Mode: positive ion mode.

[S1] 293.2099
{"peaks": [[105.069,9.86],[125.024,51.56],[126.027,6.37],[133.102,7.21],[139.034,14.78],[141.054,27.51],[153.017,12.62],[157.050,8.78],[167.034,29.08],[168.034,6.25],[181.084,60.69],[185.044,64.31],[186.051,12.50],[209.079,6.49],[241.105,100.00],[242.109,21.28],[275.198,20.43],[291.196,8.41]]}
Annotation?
Best ion formula, uncertain: C18H29O3+. Some main peaks are unassigned, so the spectrum may be mixed. Observed at 2.9 min.

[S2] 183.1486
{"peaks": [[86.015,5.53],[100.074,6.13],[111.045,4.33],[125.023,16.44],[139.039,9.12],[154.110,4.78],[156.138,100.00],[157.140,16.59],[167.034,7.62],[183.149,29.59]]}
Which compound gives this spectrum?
Likely formula C10H18N2O ([M+H]+, ion C10H19N2O+). A better scan would help confirm this. (p = 0.87). Observed at 2.9 min.
Annotated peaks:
- 183.149 precursor
- 156.138 C9H18NO+ loss of HCN

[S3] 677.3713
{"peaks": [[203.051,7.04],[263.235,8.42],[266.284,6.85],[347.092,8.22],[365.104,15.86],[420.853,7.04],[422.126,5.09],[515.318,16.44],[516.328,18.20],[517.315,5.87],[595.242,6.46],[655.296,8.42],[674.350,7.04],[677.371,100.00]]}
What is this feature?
Best ion formula, uncertain: C31H58NaO14+. Observed at 4.6 min.
Annotated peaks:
- 677.371 precursor
- 517.315 C30H45O7+
- 516.328 C27H48O9+•
- 515.318 C25H48NaO9+
- 365.104 C12H22NaO11+
- 203.051 C6H12NaO6+

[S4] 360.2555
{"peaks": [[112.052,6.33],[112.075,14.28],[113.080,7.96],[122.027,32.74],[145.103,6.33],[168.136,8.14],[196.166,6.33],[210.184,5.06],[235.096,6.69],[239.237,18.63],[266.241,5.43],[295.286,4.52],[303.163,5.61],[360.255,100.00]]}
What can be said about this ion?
Best ion formula, uncertain: C19H38NO3S+. (p = 0.51). Observed at 7.4 min.
Annotated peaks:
- 360.255 precursor
- 239.237 C16H31O+
- 210.184 C13H24NO+
- 122.027 C3H8NO2S+
- 112.075 C6H10NO+
Possible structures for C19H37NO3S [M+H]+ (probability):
- N-palmitoyl-cysteine, CCCCCCCCCCCCCCCC(=O)NC(CS)C(=O)O, p=34%
- not listed, p=66%

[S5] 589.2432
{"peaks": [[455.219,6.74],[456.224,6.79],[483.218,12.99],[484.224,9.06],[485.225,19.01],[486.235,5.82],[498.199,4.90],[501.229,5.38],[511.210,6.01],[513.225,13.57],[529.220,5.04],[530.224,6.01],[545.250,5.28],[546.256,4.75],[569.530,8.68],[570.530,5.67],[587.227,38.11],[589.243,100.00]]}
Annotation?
Best ion formula, uncertain: C35H33N4O5+. Observed at 8.2 min.

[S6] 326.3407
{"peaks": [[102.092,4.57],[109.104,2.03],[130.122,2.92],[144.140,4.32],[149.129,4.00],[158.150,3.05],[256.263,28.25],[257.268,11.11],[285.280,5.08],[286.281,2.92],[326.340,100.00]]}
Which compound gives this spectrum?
Likely amylamine-C16:0, CCCCCCCCCCCCCCCC(=O)NCCCCC or a close isomer (C21H43NO, [M+H]+). A better scan would help confirm this. (p = 0.75). Observed at 9.1 min.
Annotated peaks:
- 326.340 precursor
- 256.263 C16H34NO+ loss of C5H10
- 130.122 C7H16NO+
- 102.092 C5H12NO+
Possible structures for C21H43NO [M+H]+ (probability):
- amylamine-C16:0, CCCCCCCCCCCCCCCC(=O)NCCCCC, p=25%
- N-dodecylnonanamide, CCCCCCCCCCCCNC(=O)CCCCCCCC, p=5%
- N-(3-methylbutyl)hexadecanamide, CCCCCCCCCCCCCCCC(=O)NCCC(C)C, p=3%
- not listed, p=67%

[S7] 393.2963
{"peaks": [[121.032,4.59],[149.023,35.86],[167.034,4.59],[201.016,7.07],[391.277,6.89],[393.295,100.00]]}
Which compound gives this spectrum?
Best ion formula, uncertain: C22H42NaO4+. Observed at 9.4 min.

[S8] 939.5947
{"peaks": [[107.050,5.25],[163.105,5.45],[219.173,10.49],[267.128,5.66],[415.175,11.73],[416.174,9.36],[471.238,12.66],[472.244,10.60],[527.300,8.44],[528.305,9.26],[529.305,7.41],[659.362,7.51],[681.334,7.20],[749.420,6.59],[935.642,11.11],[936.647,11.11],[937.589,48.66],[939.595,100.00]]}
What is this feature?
Best ion formula, uncertain: C56H84NaO10+. A better scan would help confirm this. Observed at 10.1 min.

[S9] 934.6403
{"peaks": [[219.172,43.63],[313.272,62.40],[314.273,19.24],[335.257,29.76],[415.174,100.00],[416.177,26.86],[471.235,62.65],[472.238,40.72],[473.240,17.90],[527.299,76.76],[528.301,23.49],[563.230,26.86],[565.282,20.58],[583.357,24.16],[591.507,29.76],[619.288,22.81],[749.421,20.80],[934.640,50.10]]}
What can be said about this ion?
Best ion formula, uncertain: C56H88NO10+. (p = 0.51). Observed at 10.1 min.
Annotated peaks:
- 934.640 precursor
- 749.421 C44H61O10+
- 527.299 C31H43O7+
- 472.238 C34H32O2+•
- 471.235 C27H35O7+
- 415.174 C23H27O7+
- 335.257 C21H35O3+
- 313.272 C19H37O3+

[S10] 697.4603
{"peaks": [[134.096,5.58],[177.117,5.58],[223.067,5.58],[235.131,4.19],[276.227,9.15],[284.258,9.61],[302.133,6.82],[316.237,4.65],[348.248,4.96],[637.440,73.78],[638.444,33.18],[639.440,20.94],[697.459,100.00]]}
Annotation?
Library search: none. No confident formula. Neutral losses: C2H4O2 to 637.440. By mass alone: 134.096 C9H12N+. Observed at 10.2 min.

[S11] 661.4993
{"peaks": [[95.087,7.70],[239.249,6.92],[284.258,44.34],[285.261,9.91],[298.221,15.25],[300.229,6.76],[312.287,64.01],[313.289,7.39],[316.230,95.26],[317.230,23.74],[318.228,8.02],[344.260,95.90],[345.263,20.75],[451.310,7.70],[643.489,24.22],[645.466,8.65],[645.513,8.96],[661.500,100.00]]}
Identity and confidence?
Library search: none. No confident formula. Neutral losses: H2O to 643.489. Observed at 10.4 min.

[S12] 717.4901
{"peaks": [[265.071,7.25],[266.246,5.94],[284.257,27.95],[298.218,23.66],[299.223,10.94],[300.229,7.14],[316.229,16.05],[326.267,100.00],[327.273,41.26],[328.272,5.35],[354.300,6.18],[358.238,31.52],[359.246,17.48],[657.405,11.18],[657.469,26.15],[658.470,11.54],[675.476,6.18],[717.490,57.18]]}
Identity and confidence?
Best ion formula, uncertain: C38H73N2O6S2+. (p = 0.51). Observed at 10.5 min.
Annotated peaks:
- 717.490 precursor
- 675.476 C36H71N2O5S2+ loss of C2H2O
- 657.469 C36H69N2O4S2+ loss of C2H4O2
- 657.405 C35H63NO6S2+•
- 359.246 C25H31N2+
- 354.300 C21H40NO3+
- 326.267 C19H36NO3+
- 316.229 C17H34NO2S+
- 298.218 C17H32NOS+
- 284.257 C17H34NO2+
- 266.246 C17H32NO+

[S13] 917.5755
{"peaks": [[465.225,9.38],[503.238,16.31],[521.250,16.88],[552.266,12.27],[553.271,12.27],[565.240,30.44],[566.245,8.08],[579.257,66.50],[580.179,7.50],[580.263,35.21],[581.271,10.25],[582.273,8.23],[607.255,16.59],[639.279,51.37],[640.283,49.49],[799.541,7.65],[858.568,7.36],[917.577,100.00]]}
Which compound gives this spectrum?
Best ion formula, uncertain: C56H77N4O7+. (p = 0.63). Observed at 10.9 min.
Annotated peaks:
- 917.577 precursor
- 799.541 C53H71N2O4+
- 639.279 C36H39N4O7+
- 607.255 C35H35N4O6+
- 581.271 C34H37N4O5+
- 580.263 C34H36N4O5+•
- 579.257 C34H35N4O5+
- 565.240 C33H33N4O5+
- 553.271 C39H37O3+
- 552.266 C30H38N3O7+
- 521.250 C31H37O7+
- 503.238 C29H33N3O5+•
Possible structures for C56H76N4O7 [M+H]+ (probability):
- C=Cc1c(C)c2cc3nc(c4c5nc(cc6[nH]c(cc1[nH]2)c(C)c6CC)C(C)=C5C(=O)OC4(OC)C(=O)OC)C(CCC(=O)OCC=C(C)CCCC(C)CCCC(C)CCCC(C)C)C3C, p=50%
- not listed, p=50%

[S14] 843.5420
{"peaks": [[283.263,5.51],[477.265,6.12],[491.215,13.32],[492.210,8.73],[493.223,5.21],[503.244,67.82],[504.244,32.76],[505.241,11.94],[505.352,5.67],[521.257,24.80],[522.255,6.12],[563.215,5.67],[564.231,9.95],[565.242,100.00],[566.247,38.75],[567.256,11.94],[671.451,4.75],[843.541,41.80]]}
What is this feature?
Likely formula C53H70N4O5 ([M+H]+, ion C53H71N4O5+). A better scan would help confirm this. (p = 0.75). Observed at 11.4 min.
Annotated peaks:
- 843.541 precursor
- 671.451 C41H59N4O4+
- 567.256 C33H35N4O5+
- 565.242 C33H33N4O5+
- 521.257 C34H35NO4+•
- 505.352 C31H45N4O2+
- 505.241 C28H33N4O5+
- 503.244 C32H31N4O2+
- 493.223 C30H29N4O3+
- 283.263 C18H35O2+
Possible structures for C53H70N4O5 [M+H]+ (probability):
- Aristophyll-C, C=Cc1c(C)c2cc3nc(c4c5[nH]c(cc6nc(cc1[nH]2)C(C)=C6CC)c(C)c5C(=O)OC4=O)C(CCC(=O)OCC=C(C)CCCC(C)CCCC(C)CCCC(C)C)C3C, p=28%
- C=CC1=C(C)c2cc3[nH]c(c4c5[nH]c(cc6nc(cc1n2)C(C)=C6CC)c(C)c5C(=O)OC4=O)C(CCC(=O)OCC(C)=CCCC(C)CCCC(C)CCCC(C)CC)C3C, p=4%
- not listed, p=68%

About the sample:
Source: Alcyonacea (coral)
MS platform: maXis 4G
Preparation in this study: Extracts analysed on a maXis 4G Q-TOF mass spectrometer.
Method: maXis 4G, LC-MS/MS
Material: coral extract
Data set: SIO coral
Tags: coral
